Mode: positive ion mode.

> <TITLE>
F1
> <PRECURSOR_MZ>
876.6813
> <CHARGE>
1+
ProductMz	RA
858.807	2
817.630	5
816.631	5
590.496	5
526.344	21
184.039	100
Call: Likely the lipid PC O-44:6 (C52H94NO7P, [M+H]+). A better scan would help confirm this. Elutes at 1429 s.
Peak assignments: 184.039 C11H6NO2+

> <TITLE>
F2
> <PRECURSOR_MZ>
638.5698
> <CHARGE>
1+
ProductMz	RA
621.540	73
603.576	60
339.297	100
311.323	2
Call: Best ion formula, uncertain: C39H76NO5+. Much of the strong signal is not assigned to this ion. Elutes at 1405 s.

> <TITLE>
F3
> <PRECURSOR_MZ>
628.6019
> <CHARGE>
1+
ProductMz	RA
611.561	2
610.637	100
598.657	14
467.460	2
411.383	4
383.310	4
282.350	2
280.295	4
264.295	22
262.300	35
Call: The ion is C42H78NO2+. A better scan would help confirm this. Much of the strong signal is not assigned to this ion. Elutes at 1424 s.

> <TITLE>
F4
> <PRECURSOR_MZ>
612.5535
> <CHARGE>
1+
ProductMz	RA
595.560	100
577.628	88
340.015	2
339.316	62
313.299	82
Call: Best ion formula, uncertain: C37H74NO5+. A better scan would help confirm this. Elutes at 1401 s.

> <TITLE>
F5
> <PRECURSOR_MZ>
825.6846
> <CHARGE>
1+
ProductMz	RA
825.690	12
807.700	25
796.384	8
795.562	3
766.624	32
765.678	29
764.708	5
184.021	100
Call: Best ion formula, uncertain: C48H94N2O6P+. A better scan would help confirm this. Much of the strong signal is not assigned to this ion. Elutes at 1374 s.

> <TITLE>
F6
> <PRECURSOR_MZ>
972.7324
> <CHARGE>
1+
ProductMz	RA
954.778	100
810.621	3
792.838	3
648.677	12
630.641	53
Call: Best ion formula, uncertain: C54H102NO13+. A better scan would help confirm this. Much of the strong signal is not assigned to this ion. Elutes at 1384 s.

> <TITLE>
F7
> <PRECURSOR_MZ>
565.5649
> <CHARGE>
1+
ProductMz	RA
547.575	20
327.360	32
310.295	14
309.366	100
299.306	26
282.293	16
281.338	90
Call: The ion is C36H73N2O2+. A better scan would help confirm this. Much of the strong signal is not assigned to this ion. Elutes at 1373 s.

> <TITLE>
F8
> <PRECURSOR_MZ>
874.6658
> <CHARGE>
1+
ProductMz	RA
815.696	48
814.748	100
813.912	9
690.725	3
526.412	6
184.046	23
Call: Best ion formula, uncertain: C52H93NO7P+. A better scan would help confirm this. Elutes at 1379 s.

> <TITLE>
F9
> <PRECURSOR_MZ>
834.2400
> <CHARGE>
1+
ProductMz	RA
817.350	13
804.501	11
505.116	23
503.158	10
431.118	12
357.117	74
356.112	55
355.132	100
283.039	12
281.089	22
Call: Reads as siloxane background ion. A better scan would help confirm this. Elutes at 1416 s.

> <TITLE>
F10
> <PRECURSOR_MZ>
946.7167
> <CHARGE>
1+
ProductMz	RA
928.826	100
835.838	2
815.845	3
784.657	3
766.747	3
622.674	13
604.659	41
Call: The ion is C52H100NO13+. A better scan would help confirm this. Much of the strong signal is not assigned to this ion. Elutes at 1390 s.

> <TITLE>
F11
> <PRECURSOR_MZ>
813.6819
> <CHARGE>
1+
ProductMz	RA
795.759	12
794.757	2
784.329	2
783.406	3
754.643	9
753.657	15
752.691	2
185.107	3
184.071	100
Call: Best ion formula, uncertain: C47H94N2O6P+. A better scan would help confirm this. Elutes at 1371 s.

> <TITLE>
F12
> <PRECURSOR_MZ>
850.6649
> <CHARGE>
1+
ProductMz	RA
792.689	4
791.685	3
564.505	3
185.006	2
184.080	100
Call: Best ion formula, uncertain: C50H93NO7P+. A better scan would help confirm this. Elutes at 1376 s.

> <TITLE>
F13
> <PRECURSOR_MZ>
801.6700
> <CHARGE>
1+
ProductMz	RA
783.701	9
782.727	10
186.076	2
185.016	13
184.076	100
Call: Tentatively the lipid SM 41:2;O2 (C46H91N2O6P, [M+H]+). What was isolated is the M+2 isotope of that ion. Elutes at 1381 s.

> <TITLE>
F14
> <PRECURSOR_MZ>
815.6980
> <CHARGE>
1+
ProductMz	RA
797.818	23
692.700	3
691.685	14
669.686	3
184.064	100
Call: Likely the lipid SM 42:1;O2 (C47H95N2O6P, [M+H]+). Elutes at 1443 s.

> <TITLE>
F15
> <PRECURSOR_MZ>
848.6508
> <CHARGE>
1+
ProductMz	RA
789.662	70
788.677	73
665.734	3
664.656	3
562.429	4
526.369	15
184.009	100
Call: The ion is C50H91NO7P+. A better scan would help confirm this. Elutes at 1369 s.

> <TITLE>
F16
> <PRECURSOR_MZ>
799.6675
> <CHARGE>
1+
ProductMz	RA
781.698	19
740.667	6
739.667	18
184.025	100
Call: Best ion formula, uncertain: C46H92N2O6P+. A better scan would help confirm this. Elutes at 1389 s.

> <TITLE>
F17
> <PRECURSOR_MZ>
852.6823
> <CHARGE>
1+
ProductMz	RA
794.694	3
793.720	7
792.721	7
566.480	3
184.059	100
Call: Best ion formula, uncertain: C50H95NO7P+. A better scan would help confirm this. Elutes at 1440 s.

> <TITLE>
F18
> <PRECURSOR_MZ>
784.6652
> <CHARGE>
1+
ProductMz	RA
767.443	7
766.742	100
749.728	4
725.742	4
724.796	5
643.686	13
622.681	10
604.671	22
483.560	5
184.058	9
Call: The ion is C46H90NO8+. A better scan would help confirm this. Much of the strong signal is not assigned to this ion. Elutes at 1421 s.

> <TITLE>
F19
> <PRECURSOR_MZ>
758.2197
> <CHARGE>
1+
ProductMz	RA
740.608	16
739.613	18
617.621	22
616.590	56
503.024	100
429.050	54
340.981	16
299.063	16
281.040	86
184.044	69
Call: Reads as siloxane background ion. A better scan would help confirm this. Elutes at 1379 s.

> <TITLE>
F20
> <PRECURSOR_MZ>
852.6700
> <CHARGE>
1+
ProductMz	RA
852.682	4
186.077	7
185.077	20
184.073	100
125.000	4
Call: Likely the lipid PC O-42:5 (C50H92NO7P, [M+H]+). What was isolated is the M+2 isotope of that ion. Elutes at 1378 s.

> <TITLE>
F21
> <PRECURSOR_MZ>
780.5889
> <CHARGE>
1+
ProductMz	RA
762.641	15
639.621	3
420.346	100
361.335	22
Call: Best ion formula, uncertain: C45H83NO7P+. A better scan would help confirm this. Elutes at 1387 s.
Peak assignments: 420.346 C26H46NO3+

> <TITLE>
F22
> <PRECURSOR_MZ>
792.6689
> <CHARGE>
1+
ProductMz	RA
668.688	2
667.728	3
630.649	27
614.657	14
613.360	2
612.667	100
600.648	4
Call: The ion is C48H90NO7+. A better scan would help confirm this. Elutes at 1411 s.

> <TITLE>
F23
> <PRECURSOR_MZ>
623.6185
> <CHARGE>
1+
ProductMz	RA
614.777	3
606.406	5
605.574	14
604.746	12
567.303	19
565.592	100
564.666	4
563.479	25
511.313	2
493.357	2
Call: Reads as inorganic or metal-containing ion. A better scan would help confirm this. Elutes at 1376 s.

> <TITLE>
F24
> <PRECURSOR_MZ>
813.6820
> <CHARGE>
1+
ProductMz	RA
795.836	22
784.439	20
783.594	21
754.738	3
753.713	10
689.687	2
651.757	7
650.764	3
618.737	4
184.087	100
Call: Likely the lipid SM 42:2;O2 (C47H93N2O6P, [M+H]+). A better scan would help confirm this. Elutes at 1432 s.
Peak assignments: 184.087 C13H12O+•

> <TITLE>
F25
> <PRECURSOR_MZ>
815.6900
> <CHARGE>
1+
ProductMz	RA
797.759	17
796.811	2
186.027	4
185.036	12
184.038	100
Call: Best ion formula, uncertain: C47H94N2O6P+. What was isolated is the M+2 isotope of that ion. Elutes at 1413 s.

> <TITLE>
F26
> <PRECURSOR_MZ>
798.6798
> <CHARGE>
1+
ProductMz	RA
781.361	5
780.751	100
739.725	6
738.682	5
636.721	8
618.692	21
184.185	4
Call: Best ion formula, uncertain: C47H92NO8+. A better scan would help confirm this. Much of the strong signal is not assigned to this ion. Elutes at 1445 s.

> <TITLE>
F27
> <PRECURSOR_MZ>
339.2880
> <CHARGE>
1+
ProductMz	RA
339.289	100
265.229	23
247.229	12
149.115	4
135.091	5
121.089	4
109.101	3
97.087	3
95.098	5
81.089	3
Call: The ion is C21H39O3+. A better scan would help confirm this. Elutes at 1403 s.

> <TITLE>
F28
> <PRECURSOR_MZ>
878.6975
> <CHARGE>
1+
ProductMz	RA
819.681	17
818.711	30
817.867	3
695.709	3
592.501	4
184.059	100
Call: Best ion formula, uncertain: C52H97NO7P+. A better scan would help confirm this. Elutes at 1445 s.

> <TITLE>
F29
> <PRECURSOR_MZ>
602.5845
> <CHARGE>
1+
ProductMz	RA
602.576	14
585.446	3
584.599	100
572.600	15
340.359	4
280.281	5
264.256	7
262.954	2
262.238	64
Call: The ion is C40H76NO2+. A better scan would help confirm this. Much of the strong signal is not assigned to this ion. Elutes at 1427 s.

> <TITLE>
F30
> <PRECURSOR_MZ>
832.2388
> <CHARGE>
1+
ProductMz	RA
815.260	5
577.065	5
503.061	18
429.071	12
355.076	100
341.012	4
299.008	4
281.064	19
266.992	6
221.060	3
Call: Reads as siloxane background ion. A better scan would help confirm this. Elutes at 1416 s.

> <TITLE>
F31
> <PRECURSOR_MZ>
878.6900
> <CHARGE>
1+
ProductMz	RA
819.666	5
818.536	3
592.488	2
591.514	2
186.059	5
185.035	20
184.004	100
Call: Best ion formula, uncertain: C52H95NO7P+. What was isolated is the M+2 isotope of that ion. Elutes at 1389 s.

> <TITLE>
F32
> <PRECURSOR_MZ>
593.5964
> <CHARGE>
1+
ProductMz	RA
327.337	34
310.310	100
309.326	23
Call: Likely CCCCCCCCCCCCCCCCCC(=O)NCCNC(=O)CCCCCCCCCCCCCCCCC or a close isomer (C38H76N2O2, [M+H]+). Likely class: Fatty Acyls. Elutes at 1439 s.
Peak assignments: 327.337 C20H43N2O+; 310.310 C20H40NO+; 309.326 C20H41N2+
Possible structures for C38H76N2O2 [M+H]+ (probability): CCCCCCCCCCCCCCCCCC(=O)NCCNC(=O)CCCCCCCCCCCCCCCCC, p=75%; other, p=25%

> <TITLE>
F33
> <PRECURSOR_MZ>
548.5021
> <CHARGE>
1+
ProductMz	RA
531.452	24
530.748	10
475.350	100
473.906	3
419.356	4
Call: The ion is C35H66NO3+. A better scan would help confirm this. Much of the strong signal is not assigned to this ion. Elutes at 1409 s.

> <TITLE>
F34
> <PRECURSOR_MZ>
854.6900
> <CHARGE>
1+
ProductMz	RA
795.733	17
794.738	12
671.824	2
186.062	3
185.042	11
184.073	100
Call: Tentatively the lipid PC O-42:4 (C50H94NO7P, [M+H]+). What was isolated is the M+2 isotope of that ion. Elutes at 1442 s.

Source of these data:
Mass spectrometer: LTQ Velos ETD
Run type: pooled QC
Method: LC-MS/MS lipidomics, positive mode
Title: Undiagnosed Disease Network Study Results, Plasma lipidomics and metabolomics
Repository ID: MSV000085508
